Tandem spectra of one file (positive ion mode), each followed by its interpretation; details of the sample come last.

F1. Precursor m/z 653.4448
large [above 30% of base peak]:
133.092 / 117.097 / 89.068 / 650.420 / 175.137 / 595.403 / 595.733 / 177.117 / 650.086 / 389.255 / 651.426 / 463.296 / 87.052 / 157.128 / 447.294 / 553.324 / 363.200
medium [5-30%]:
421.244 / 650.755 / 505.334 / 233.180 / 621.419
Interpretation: Mass differences fit CH4O to 621.419. RT = 522 s

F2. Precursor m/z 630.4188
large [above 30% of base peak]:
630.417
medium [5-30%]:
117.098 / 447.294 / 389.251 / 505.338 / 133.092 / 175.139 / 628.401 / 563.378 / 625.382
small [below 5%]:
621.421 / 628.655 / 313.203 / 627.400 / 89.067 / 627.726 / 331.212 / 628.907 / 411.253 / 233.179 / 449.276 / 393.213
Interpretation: Reads as siloxane background ion. A better scan would help confirm this. (p = 0.93). RT = 538 s

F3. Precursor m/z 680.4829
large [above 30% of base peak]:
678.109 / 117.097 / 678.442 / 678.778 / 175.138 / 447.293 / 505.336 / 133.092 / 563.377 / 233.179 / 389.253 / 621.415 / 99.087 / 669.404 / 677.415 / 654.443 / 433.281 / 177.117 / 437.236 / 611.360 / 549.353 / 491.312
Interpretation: Tentative composition C42H67NO4P+. The call may need more than this one scan. Much of the strong signal is not assigned to this ion. RT = 558 s

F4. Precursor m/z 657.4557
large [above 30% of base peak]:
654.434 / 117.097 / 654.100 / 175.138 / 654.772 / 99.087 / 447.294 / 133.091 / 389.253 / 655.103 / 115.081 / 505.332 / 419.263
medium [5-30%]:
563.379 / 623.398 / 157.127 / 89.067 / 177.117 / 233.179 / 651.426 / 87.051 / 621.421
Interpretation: Tentative composition C34H66NaO10+. The call may need more than this one scan. Much of the strong signal is not assigned to this ion. RT = 572 s

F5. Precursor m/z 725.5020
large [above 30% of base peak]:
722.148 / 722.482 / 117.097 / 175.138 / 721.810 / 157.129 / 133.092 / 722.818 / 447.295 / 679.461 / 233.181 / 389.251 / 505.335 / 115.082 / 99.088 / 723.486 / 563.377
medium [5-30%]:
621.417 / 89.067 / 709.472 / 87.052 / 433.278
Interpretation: Mass differences fit C2H6O to 679.461. RT = 591 s

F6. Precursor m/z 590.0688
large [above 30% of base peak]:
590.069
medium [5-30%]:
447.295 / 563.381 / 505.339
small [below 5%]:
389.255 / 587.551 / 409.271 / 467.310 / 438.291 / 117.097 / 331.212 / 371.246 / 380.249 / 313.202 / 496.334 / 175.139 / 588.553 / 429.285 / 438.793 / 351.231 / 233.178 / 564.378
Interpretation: Reads as inorganic or metal-containing ion. A better scan would help confirm this. (p = 0.78). RT = 606 s

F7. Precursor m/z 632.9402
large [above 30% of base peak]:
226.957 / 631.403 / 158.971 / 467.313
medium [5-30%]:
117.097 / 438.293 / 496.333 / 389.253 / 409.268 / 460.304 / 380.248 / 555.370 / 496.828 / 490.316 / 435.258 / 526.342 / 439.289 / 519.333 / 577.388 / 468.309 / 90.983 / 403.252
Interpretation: Reads as inorganic or metal-containing ion. A better scan would help confirm this. (p = 0.76). RT = 712 s

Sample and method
Species: Mus musculus
MS platform: impact
Latitude and longitude as deposited: 32.84 N, 117.26 W
Material: feces
Method: LC-MS C18 positive ESI, maXis Impact
Treatment: Trypanosoma cruzi infection (CL+Luc)
Infection phase: post
Extract: 50% methanol
Health: Chagas disease (infected)
Time: day 64 post-infection
Accession: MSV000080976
